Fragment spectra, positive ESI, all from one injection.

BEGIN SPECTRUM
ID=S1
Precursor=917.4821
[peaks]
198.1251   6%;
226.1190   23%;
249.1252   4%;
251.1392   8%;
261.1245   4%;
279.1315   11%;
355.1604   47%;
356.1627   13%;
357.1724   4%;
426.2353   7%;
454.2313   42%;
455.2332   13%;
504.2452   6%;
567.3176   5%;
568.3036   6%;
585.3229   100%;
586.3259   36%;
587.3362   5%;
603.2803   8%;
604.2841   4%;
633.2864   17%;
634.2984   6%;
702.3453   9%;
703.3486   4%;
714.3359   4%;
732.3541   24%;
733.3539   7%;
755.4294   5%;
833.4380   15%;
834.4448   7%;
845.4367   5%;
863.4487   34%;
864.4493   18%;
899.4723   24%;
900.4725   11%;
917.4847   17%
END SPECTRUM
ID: Losses from the precursor: H2O to 899.4723, 3 H2O to 863.4487. Eluted at 248 s.

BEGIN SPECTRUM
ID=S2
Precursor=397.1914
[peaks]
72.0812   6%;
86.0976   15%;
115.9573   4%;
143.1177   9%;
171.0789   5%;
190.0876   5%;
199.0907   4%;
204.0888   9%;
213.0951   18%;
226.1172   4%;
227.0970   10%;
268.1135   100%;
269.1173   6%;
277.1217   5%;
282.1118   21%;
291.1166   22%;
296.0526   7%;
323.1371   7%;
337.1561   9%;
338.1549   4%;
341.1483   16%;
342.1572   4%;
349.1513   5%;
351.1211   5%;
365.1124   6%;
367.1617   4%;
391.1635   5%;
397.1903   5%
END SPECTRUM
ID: Low-mass fragments fit 143.1177 C7H15N2O+, 72.0812 C4H10N+. Eluted at 250 s.

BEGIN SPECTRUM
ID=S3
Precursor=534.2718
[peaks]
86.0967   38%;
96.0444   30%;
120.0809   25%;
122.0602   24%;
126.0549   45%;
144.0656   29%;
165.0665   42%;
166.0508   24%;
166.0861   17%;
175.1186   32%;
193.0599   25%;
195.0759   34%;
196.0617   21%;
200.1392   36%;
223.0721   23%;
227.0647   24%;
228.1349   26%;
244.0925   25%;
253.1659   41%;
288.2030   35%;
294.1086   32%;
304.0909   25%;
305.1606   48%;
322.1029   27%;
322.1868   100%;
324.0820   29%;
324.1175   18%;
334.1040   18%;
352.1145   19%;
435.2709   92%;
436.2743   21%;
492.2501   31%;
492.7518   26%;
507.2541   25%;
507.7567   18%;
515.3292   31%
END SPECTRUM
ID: Low-mass fragments fit 144.0656 C6H10NO3+, 126.0549 C6H8NO2+, 122.0602 C7H8NO+, 120.0809 C8H10N+, 96.0444 C5H6NO+, 86.0967 C5H12N+. Often a marker: 120.0809 (phenylalanine immonium), 86.0967 (leucine or isoleucine immonium); isomers are possible. Eluted at 251 s.

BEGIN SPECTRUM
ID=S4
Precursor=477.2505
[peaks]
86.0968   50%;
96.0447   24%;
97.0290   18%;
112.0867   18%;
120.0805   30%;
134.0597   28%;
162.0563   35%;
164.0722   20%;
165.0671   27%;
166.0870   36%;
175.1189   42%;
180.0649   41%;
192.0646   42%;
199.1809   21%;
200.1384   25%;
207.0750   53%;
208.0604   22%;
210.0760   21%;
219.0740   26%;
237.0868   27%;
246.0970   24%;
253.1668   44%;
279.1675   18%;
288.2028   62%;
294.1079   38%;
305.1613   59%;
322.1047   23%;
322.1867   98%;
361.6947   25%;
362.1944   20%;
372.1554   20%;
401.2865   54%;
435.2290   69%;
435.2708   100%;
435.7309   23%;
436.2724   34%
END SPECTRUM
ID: Low-mass fragments fit 134.0597 C8H8NO+, 120.0805 C8H10N+, 112.0867 C5H10N3+, 97.0290 C5H5O2+, 96.0447 C5H6NO+, 86.0968 C5H12N+. Often a marker: 120.0805 (phenylalanine immonium), 86.0968 (leucine or isoleucine immonium); isomers are possible. Eluted at 253 s.

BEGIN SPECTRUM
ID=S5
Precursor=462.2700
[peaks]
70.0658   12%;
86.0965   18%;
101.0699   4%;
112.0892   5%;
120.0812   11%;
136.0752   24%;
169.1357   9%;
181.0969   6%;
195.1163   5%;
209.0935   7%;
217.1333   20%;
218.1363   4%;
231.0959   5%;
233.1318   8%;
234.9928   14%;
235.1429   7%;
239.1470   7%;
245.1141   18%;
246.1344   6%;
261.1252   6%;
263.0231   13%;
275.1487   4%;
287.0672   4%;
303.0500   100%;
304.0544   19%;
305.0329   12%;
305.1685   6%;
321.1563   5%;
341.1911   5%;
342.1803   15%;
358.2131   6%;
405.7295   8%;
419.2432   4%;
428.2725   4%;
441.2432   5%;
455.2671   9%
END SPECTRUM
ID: Low-mass fragments fit 120.0812 C8H10N+, 86.0965 C5H12N+. Often a marker: 86.0965 (leucine or isoleucine immonium); isomers are possible. Eluted at 256 s.

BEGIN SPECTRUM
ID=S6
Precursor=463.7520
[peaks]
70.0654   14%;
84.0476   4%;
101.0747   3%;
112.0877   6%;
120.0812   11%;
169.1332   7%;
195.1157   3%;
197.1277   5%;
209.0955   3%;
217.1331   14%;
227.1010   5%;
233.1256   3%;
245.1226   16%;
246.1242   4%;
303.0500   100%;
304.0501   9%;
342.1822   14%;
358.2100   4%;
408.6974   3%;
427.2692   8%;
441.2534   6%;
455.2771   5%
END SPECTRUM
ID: Low-mass fragments fit 169.1332 C9H17N2O+, 120.0812 C8H10N+, 70.0654 C4H8N+. Eluted at 258 s.

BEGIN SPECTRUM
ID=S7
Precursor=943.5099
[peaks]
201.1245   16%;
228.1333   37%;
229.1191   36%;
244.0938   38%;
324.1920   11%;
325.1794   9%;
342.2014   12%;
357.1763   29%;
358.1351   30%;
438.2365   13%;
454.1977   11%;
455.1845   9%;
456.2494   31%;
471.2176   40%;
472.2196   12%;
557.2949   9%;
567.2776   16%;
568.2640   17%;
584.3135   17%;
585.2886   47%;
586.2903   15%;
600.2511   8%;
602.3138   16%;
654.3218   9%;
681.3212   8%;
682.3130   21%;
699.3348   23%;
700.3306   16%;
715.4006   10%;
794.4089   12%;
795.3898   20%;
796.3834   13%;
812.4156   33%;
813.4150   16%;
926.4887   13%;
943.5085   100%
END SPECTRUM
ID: Ion formula probably C41H71N10O15+. Eluted at 259 s.
Peak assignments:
  m/z 244.0938 C10H10N7O+
  m/z 325.1794 C21H25O3+
  m/z 342.2014 C16H28N3O5+
  m/z 438.2365 C21H28N9O2+
  m/z 600.2511 C25H38N5O12+
  m/z 682.3130 C27H48N5O15+
  m/z 699.3348 C33H51N2O14+
  m/z 796.3834 C34H54N9O13+
  m/z 943.5085 precursor

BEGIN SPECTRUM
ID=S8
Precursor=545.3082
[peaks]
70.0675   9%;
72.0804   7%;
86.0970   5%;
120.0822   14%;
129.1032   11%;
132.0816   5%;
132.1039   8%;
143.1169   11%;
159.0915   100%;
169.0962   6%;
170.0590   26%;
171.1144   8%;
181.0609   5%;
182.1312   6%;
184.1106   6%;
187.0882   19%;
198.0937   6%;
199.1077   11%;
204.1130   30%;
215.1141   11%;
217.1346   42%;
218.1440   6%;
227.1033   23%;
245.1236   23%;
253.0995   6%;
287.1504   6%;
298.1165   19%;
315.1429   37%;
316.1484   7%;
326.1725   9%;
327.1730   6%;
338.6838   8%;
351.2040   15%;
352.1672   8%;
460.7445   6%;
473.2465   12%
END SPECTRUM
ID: C27H41N6O6+; most likely C27H40N6O6 as [M+H]+. No structure assigned. Eluted at 259 s.
Peak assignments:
  m/z 72.0804 C4H10N+
  m/z 86.0970 C5H12N+
  m/z 129.1032 C6H13N2O+
  m/z 132.0816 C9H10N+
  m/z 159.0915 C10H11N2+
  m/z 170.0590 C9H6N4+•
  m/z 181.0609 C8H9N2O3+
  m/z 199.1077 C9H15N2O3+
  m/z 204.1130 C11H14N3O+
  m/z 215.1141 C8H15N4O3+
  m/z 245.1236 C9H17N4O4+
  m/z 287.1504 C15H19N4O2+
  m/z 315.1429 C13H21N3O6+•
  m/z 351.2040 C19H29NO5+•
Structure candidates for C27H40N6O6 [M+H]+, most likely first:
  CC(C)CC(NC(=O)C(NC(=O)C(CCC(N)=O)NC(=O)C(N)Cc1c[nH]c2ccccc12)C(C)C)C(=O)O (in silico): 12%
  CCC(C)C(NC(=O)C(NC(=O)C(CCC(N)=O)NC(=O)C(N)Cc1c[nH]c2ccccc12)C(C)C)C(=O)O (in silico): 7%
  none of these: 81%

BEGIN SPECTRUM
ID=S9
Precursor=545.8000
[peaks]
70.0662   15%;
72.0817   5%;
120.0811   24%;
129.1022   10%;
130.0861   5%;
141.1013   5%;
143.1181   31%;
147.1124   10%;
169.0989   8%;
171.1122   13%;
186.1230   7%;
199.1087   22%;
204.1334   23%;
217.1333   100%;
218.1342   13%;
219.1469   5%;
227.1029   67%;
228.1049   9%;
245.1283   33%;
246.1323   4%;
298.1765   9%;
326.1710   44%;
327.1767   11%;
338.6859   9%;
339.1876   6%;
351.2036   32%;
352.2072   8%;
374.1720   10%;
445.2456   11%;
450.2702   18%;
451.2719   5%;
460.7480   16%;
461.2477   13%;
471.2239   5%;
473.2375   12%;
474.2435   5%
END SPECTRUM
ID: Low-mass fragments fit 147.1124 C6H15N2O2+, 143.1181 C7H15N2O+, 130.0861 C6H12NO2+, 129.1022 C6H13N2O+, 120.0811 C8H10N+. Often a marker: 120.0811 (phenylalanine immonium); isomers are possible. Eluted at 261 s.

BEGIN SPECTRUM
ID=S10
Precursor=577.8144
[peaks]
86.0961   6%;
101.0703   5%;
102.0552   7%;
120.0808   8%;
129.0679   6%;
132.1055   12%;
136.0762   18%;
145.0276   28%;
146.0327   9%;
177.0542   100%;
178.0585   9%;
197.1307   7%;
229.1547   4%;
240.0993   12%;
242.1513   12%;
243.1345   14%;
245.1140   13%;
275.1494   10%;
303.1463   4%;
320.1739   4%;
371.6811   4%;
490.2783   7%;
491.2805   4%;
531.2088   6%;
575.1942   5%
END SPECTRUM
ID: Low-mass fragments fit 136.0762 C8H10NO+, 120.0808 C8H10N+, 102.0552 C4H8NO2+, 86.0961 C5H12N+. Often a marker: 136.0762 (tyrosine immonium); isomers are possible. Eluted at 261 s.

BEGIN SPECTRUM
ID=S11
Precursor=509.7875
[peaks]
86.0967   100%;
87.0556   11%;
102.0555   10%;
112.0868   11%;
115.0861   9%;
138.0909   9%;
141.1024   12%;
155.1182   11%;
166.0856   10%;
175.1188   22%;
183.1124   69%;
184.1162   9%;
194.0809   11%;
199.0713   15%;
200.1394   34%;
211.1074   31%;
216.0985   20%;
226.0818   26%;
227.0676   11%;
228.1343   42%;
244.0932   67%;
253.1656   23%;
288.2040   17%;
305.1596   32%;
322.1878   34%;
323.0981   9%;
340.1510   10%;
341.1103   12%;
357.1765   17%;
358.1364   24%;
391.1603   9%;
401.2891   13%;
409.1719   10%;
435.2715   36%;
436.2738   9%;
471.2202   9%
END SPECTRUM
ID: Low-mass fragments fit 155.1182 C8H15N2O+, 141.1024 C7H13N2O+, 138.0909 C8H12NO+, 115.0861 C5H11N2O+, 112.0868 C5H10N3+, 102.0555 C4H8NO2+, 87.0556 C3H7N2O+, 86.0967 C5H12N+. Often a marker: 86.0967 (leucine or isoleucine immonium); isomers are possible. Eluted at 262 s.

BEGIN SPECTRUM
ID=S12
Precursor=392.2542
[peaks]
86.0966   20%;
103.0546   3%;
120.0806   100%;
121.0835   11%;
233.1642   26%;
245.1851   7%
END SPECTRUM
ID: Tentatively Phe-Leu-Ile, CCC(C)C(NC(=O)C(CC(C)C)NC(=O)C(N)Cc1ccccc1)C(=O)O or a related isomer (C21H33N3O4, [M+H]+). Likely class: Polypeptides. Eluted at 267 s.
Peak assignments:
  m/z 86.0966 C5H12N+
  m/z 120.0806 C8H10N+
  m/z 233.1642 C14H21N2O+
  m/z 245.1851 C12H25N2O3+

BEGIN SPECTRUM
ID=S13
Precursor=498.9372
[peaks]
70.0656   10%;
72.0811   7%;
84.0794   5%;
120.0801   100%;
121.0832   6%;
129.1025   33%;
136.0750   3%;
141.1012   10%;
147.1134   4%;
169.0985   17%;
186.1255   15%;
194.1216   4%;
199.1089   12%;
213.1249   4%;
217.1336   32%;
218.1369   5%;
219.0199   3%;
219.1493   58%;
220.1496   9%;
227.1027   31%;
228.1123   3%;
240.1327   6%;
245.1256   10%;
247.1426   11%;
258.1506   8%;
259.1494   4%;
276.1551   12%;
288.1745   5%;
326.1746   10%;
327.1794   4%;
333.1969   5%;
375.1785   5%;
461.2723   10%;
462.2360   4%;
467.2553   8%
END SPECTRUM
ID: Low-mass fragments fit 129.1025 C6H13N2O+, 72.0811 C4H10N+, 70.0656 C4H8N+. Eluted at 268 s.

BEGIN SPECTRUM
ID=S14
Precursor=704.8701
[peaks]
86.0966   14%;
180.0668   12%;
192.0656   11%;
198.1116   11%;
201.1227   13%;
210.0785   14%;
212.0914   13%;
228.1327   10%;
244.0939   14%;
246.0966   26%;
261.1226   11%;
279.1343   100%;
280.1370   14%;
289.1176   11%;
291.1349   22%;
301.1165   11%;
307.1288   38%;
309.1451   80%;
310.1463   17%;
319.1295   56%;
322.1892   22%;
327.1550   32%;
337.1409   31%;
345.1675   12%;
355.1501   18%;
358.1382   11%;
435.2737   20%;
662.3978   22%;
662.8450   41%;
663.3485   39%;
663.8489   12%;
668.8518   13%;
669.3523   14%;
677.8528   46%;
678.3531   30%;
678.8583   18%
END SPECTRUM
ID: Low-mass fragments fit 86.0966 C5H12N+. Eluted at 270 s.

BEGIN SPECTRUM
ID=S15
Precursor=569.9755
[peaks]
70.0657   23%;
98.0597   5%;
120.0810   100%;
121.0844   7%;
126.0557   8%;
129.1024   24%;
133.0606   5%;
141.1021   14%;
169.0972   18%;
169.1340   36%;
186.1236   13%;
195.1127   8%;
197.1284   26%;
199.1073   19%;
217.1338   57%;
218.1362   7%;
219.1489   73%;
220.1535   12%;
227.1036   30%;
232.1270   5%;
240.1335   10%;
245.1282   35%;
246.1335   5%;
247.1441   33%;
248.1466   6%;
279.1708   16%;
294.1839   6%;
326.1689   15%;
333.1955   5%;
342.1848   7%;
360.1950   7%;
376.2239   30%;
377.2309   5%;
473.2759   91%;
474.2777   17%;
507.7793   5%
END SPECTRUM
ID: Low-mass fragments fit 169.1340 C9H17N2O+, 169.0972 C8H13N2O2+, 141.1021 C7H13N2O+, 129.1024 C6H13N2O+, 120.0810 C8H10N+, 98.0597 C5H8NO+. Often a marker: 120.0810 (phenylalanine immonium); isomers are possible. Eluted at 270 s.

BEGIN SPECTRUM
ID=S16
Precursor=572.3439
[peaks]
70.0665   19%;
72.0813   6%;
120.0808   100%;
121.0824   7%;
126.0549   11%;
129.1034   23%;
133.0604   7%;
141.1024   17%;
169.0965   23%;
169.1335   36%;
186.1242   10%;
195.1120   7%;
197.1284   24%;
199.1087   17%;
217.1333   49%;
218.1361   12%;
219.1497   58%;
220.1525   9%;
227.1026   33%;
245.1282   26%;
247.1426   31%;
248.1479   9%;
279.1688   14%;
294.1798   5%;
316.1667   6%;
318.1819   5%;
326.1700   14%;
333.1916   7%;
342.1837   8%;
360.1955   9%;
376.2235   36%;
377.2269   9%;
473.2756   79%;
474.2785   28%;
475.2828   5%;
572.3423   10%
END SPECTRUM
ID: Tentatively CC(C)CC(NC(=O)C(Cc1ccccc1)NC(=O)C1CCCN1C(=O)C1CCCN1C(=O)C(N)C(C)C)C(=O)O or a related isomer (C30H45N5O6, [M+H]+). Eluted at 271 s.
Peak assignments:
  m/z 72.0813 C4H10N+
  m/z 120.0808 C8H10N+
  m/z 126.0549 C6H8NO2+
  m/z 133.0604 C4H9N2O3+
  m/z 141.1024 C7H13N2O+
  m/z 169.0965 C8H13N2O2+
  m/z 169.1335 C9H17N2O+
  m/z 186.1242 C8H16N3O2+
  m/z 195.1120 C10H15N2O2+
  m/z 197.1284 C10H17N2O2+
  m/z 199.1087 C9H15N2O3+
  m/z 217.1333 C13H17N2O+
  m/z 219.1497 C13H19N2O+
  m/z 227.1026 C10H15N2O4+
  m/z 245.1282 C14H17N2O2+
  m/z 247.1426 C12H17N5O+•
  m/z 279.1688 C13H21N5O2+•
  m/z 318.1819 C17H24N3O3+
  m/z 326.1700 C15H24N3O5+
  m/z 333.1916 C17H25N4O3+
  m/z 376.2235 C20H30N3O4+
  m/z 473.2756 C25H37N4O5+ loss of C5H9NO
  m/z 572.3423 precursor
Structure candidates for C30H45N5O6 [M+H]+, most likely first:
  CC(C)CC(NC(=O)C(Cc1ccccc1)NC(=O)C1CCCN1C(=O)C1CCCN1C(=O)C(N)C(C)C)C(=O)O: 26%
  CCC(C)C(NC(=O)C(Cc1ccccc1)NC(=O)C1CCCN1C(=O)C1CCCN1C(=O)C(N)C(C)C)C(=O)O (in silico): 8%
  none of these: 66%

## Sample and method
Source given for the study: food metagenome
Acquired on: maXis
Preparation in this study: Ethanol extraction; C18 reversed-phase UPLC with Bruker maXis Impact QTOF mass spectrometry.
Material: food
Method: C18 RP-UPLC, Bruker maXis Impact QTOF
Extract: ethanol
Dataset: ONR - Human Diet - QTOF
Keywords: food
Repository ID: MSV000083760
